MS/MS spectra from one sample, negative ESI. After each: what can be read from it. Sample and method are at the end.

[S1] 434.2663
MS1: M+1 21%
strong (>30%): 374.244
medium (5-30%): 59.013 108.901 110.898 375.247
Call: Likely formula C21H33N3O3 ([M+CH3COO]-, ion C23H36N3O5-). Likely class: Benzene and substituted derivatives. (p = 0.78). RT = 11 s CE 35.
Fragment ions: 59.013 = C2H3O2-; 374.244 = C21H32N3O3-
Possible structures for C21H33N3O3 [M+CH3COO]- (probability): 0.30 CC(C)(C)C(=O)Nc1cc(NC(=O)C(C)(C)C)cc(NC(=O)C(C)(C)C)c1; 0.04 N-[3,5-bis(3-methylbutanoylamino)phenyl]-3-methylbutanamide, CC(C)CC(=O)Nc1cc(NC(=O)CC(C)C)cc(NC(=O)CC(C)C)c1; 0.66 something else

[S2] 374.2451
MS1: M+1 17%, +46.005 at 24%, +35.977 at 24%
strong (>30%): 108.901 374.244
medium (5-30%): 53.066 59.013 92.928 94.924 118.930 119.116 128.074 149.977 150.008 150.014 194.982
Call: Tentative composition C21H32N3O3-. This ion alone may not settle the call. Some main peaks are unassigned, so the spectrum may be mixed. RT = 15 s CE 35.

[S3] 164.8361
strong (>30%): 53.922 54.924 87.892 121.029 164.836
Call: Reads as inorganic or metal-containing ion. (p = 0.65) The spectrum may be mixed. RT = 38 s CE 35.

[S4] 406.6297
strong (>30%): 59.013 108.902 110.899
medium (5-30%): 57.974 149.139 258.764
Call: Reads as inorganic or metal-containing ion. (p = 0.80). RT = 45 s CE 35.

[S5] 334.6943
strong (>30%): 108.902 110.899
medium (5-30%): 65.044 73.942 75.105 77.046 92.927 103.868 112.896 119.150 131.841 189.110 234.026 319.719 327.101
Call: Reads as inorganic or metal-containing ion. (p = 0.80). RT = 47 s CE 35.

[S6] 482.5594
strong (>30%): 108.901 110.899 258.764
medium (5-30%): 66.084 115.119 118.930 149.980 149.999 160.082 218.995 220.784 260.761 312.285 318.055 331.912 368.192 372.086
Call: Reads as inorganic or metal-containing ion. (p = 0.80). RT = 49 s CE 35.

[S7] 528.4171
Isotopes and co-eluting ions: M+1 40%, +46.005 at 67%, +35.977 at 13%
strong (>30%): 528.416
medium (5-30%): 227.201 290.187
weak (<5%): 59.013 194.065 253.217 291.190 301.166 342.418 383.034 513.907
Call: Ranked ion formulas (unconfirmed): C32H54N3O3- 0.48. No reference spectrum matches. RT = 63 s CE 35.

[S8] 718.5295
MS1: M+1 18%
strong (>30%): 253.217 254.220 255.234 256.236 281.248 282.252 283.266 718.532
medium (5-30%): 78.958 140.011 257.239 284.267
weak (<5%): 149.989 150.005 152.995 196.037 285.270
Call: Composition C39H75NO8P-; not identified further. The selected precursor is its M+2 isotope peak. RT = 81 s CE 35.

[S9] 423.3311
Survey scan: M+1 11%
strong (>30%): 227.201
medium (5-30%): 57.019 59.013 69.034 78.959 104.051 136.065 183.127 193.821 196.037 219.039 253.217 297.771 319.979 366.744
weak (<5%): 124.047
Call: No confident formula. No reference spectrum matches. RT = 84 s CE 35.

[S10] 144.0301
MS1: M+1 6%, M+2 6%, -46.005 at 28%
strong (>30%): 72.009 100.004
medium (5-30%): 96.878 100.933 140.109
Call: Tentative composition C5H6NO4-. (p = 0.81). RT = 139 s CE 35.
Fragment ions: 72.009 = C2H2NO2-; 100.004 = C3H2NO3-

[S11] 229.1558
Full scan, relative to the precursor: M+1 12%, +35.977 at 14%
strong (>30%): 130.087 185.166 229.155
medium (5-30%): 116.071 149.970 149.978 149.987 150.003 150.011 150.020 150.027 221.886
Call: Tentative composition C11H21N2O3-. RT = 141 s CE 35.

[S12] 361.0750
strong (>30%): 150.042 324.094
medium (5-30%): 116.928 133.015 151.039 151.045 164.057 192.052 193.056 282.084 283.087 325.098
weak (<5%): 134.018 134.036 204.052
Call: Likely formula C12H15N5O6 ([M+Cl]-, ion C12H15ClN5O6-). The selected precursor is its M+1 isotope peak. (p = 0.87). RT = 142 s CE 35.

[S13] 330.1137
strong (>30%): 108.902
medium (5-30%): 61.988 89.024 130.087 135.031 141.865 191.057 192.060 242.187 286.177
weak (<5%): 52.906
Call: No confident formula. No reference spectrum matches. The spectrum may be mixed. RT = 161 s CE 35.

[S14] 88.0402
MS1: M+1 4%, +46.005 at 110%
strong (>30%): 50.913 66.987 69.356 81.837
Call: Composition C3H6NO2-; not identified further. May be an in-source fragment. Some main peaks are unassigned, so the spectrum may be mixed. RT = 180 s CE 35.

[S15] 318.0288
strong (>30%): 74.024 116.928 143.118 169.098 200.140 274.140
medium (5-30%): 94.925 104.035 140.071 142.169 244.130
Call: No confident formula. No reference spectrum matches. The spectrum may be mixed. RT = 180 s CE 35.

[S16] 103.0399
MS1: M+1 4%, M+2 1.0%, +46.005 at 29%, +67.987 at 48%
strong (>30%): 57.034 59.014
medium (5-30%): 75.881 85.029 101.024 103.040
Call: Composition C4H7O3-; not identified further. A better scan would help confirm this. (p = 0.98). RT = 181 s CE 35.
Fragment ions: 57.034 = C3H5O-; 59.014 = C2H3O2-; 85.029 = C4H5O2-; 103.040 = C4H7O3- (precursor)

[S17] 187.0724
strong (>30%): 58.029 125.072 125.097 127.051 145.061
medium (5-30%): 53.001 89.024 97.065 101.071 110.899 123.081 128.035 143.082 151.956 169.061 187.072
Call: Composition C7H11N2O4-; not identified further. (p = 1.00) The spectrum may be mixed. RT = 185 s CE 35.
Fragment ions: 58.029 = C2H4NO-; 89.024 = C3H5O3-; 97.065 = C6H9O-; 101.071 = C4H9N2O-; 125.072 = C6H9N2O-; 127.051 = C5H7N2O2-; 128.035 = C5H6NO3-; 143.082 = C6H11N2O2-; 145.061 = C5H9N2O3-; 169.061 = C7H9N2O3-; 187.072 = C7H11N2O4- (precursor)

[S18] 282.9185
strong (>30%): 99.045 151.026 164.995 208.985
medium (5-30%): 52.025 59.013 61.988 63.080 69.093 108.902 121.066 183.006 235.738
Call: No confident formula. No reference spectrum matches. The spectrum may be mixed. RT = 188 s CE 35.

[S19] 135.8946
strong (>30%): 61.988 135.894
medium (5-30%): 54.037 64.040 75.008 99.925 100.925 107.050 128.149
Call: No confident formula. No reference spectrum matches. The spectrum may be mixed. RT = 188 s CE 35.

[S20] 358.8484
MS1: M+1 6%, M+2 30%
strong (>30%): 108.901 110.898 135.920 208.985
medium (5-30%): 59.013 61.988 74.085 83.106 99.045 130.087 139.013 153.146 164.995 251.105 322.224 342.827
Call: No confident formula. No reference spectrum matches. RT = 190 s CE 35.

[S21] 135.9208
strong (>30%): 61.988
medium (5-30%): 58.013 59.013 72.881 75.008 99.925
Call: No confident formula. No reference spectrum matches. RT = 192 s CE 35.

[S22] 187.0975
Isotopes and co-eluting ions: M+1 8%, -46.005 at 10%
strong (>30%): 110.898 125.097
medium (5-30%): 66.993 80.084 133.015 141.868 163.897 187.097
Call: Composition C9H15O4-; not identified further. RT = 226 s CE 35.

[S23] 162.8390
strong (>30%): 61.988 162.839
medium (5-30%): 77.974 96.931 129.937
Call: Reads as inorganic or metal-containing ion. (p = 0.65). RT = 238 s CE 35.

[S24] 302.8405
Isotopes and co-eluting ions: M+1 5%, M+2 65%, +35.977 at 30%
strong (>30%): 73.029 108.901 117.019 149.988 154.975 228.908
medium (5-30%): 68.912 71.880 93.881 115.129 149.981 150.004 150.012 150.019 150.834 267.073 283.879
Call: No confident formula. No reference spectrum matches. RT = 246 s CE 35.

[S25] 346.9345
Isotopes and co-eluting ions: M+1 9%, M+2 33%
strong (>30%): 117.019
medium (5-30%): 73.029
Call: Ranked ion formulas (unconfirmed): C4H10ClO12P2- 0.13. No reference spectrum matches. RT = 249 s CE 35.

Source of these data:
Source: Vibrio cholerae
Instrument: Thermo Fusion Orbitrap
Method: hilic neg
Material: bacterial cells
Genotype: wild type
Strain: N16961 background
Sample metadata: sample source: Bacterial origin
Dataset: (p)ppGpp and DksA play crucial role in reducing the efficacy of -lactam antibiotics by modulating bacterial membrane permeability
